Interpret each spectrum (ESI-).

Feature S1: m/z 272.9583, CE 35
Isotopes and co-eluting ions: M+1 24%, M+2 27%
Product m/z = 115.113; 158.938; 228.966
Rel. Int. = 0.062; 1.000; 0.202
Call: Reads as inorganic or metal-containing ion. Confidence 0.65. Retention time: 303 s.

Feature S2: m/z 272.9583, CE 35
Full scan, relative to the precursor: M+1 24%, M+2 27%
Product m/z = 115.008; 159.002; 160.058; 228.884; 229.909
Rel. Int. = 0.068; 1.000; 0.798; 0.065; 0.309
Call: Reads as inorganic or metal-containing ion. This scan alone may not settle the call. Confidence 0.78. Retention time: 304 s.

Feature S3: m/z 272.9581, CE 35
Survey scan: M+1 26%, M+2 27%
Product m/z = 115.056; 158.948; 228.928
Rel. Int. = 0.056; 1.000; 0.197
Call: Reads as inorganic or metal-containing ion. Confidence 0.65. Retention time: 305 s.

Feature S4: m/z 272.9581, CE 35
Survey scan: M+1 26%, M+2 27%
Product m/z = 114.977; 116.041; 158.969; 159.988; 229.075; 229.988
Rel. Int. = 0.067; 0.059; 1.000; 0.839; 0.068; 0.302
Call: Reads as inorganic or metal-containing ion. Confidence 0.65. Retention time: 306 s.

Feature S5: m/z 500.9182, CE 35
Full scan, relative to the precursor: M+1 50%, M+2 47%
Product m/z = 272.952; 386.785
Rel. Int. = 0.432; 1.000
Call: Reads as inorganic or metal-containing ion. Confidence 0.65. Retention time: 306 s.

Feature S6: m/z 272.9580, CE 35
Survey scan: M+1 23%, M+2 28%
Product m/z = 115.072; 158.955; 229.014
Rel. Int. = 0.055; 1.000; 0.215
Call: Reads as inorganic or metal-containing ion. This scan alone may not settle the call. Confidence 0.78. Retention time: 307 s.

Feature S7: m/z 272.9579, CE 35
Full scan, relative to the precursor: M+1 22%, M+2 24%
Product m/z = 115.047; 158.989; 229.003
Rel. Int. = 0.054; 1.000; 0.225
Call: Reads as inorganic or metal-containing ion. This scan alone may not settle the call. Confidence 0.78. Retention time: 309 s.

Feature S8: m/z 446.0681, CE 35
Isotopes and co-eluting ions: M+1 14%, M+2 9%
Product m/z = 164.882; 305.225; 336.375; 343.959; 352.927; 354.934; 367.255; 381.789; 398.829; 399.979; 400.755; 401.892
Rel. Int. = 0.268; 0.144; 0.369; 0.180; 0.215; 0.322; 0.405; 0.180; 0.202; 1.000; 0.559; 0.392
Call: Reads as inorganic or metal-containing ion. Confidence 0.65. Retention time: 313 s.

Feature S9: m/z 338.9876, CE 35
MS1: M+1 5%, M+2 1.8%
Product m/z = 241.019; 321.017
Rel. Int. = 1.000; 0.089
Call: Ion formula probably C6H13O12P2-. This scan alone may not settle the call. Retention time: 314 s.

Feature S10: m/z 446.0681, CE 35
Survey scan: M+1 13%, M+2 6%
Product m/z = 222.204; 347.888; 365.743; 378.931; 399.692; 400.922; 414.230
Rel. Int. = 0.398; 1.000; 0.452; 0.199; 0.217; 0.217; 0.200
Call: Reads as inorganic or metal-containing ion. Confidence 0.65. Retention time: 314 s.

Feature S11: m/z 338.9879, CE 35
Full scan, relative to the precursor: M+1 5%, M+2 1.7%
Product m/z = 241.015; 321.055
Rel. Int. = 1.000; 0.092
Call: Ion formula probably C6H13O12P2-. This scan alone may not settle the call. Much of the strong signal is not assigned to this ion. Retention time: 316 s.

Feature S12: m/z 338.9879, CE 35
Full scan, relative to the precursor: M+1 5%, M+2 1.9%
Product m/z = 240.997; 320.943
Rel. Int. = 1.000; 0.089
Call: Ion formula probably C6H13O12P2-. This scan alone may not settle the call. Retention time: 318 s.

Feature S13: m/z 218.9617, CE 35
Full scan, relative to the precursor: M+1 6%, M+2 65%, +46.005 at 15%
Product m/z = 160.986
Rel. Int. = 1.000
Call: Reads as inorganic or metal-containing ion. Confidence 0.65. Retention time: 318 s.

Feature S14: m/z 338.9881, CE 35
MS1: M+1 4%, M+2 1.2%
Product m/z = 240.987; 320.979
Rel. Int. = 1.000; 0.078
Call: Ion formula probably C6H13O12P2-. Confidence 0.89. Retention time: 320 s.
Peaks:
  240.987 C2H11O9P2- (C4H2O3 lost)
  320.979 C6H11O11P2- (H2O lost)
Structure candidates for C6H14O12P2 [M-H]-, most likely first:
  1,6-di-O-phosphono-fructose, O=C(COP(=O)(O)O)C(O)C(O)C(O)COP(=O)(O)O, p=0.25
  Inositol 3,4-bisphosphate, O=P(O)(O)OC1C(O)C(O)C(O)C(O)C1OP(=O)(O)O, p=0.06
  Fructose 2,6-bisphosphate, O=P(O)(O)OCC1OC(CO)(OP(=O)(O)O)C(O)C1O, p=0.04
  none of these, p=0.65

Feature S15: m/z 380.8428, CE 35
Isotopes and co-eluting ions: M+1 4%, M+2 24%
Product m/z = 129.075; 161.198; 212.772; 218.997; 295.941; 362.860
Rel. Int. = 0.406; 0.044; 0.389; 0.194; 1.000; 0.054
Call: Reads as inorganic or metal-containing ion. This scan alone may not settle the call. Confidence 0.78. Retention time: 329 s.

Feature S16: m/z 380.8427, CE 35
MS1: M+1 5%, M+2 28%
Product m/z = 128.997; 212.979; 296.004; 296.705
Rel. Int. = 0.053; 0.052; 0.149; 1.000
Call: Reads as inorganic or metal-containing ion. This scan alone may not settle the call. Confidence 0.78. Retention time: 330 s.

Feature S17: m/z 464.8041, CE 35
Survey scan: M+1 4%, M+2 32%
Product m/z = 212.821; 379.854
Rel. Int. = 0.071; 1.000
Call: Reads as inorganic or metal-containing ion. Confidence 0.65. Retention time: 331 s.

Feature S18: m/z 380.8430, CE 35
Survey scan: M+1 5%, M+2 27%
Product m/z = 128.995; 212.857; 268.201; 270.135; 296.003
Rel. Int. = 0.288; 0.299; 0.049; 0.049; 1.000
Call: Reads as inorganic or metal-containing ion. This scan alone may not settle the call. Confidence 0.78. Retention time: 332 s.

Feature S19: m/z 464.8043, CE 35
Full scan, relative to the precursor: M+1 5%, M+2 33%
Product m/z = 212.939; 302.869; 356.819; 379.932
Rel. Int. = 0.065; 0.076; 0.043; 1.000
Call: Reads as inorganic or metal-containing ion. Confidence 0.65. Retention time: 332 s.

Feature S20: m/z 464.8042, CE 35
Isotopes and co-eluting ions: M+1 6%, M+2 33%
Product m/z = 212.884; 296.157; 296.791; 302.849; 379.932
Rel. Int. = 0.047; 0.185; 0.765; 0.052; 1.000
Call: Reads as inorganic or metal-containing ion. Confidence 0.65. Retention time: 334 s.

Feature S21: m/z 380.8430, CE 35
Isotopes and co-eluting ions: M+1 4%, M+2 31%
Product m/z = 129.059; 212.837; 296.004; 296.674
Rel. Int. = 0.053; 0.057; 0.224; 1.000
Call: Reads as inorganic or metal-containing ion. Confidence 0.80. Retention time: 335 s.

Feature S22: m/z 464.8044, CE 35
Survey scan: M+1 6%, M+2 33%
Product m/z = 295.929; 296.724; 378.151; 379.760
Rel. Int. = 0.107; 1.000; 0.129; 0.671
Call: Reads as inorganic or metal-containing ion. Confidence 0.65. Retention time: 336 s.

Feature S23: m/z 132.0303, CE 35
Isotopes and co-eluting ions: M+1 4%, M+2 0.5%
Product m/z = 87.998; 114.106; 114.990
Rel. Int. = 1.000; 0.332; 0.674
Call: Ion formula probably C4H6NO4-. This scan alone may not settle the call. Much of the strong signal is not assigned to this ion. Retention time: 346 s.

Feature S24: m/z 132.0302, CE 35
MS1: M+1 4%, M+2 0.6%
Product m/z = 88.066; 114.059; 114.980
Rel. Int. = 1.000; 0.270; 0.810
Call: Ion formula probably C4H6NO4-. Much of the strong signal is not assigned to this ion. Retention time: 347 s.

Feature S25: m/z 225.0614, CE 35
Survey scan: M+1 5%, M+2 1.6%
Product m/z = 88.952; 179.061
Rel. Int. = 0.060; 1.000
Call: Ion formula probably C7H13O8-. This scan alone may not settle the call. Much of the strong signal is not assigned to this ion. Retention time: 351 s.

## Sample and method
Listed for the study as a whole: Jatropha curcas, blank sample
MS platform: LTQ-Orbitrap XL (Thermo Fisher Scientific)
Run details: dev stage: stage 2; tissue: fruit; organism: Jatropha curcas; isolate: KDRI2022_SE15_JC0002
Dataset: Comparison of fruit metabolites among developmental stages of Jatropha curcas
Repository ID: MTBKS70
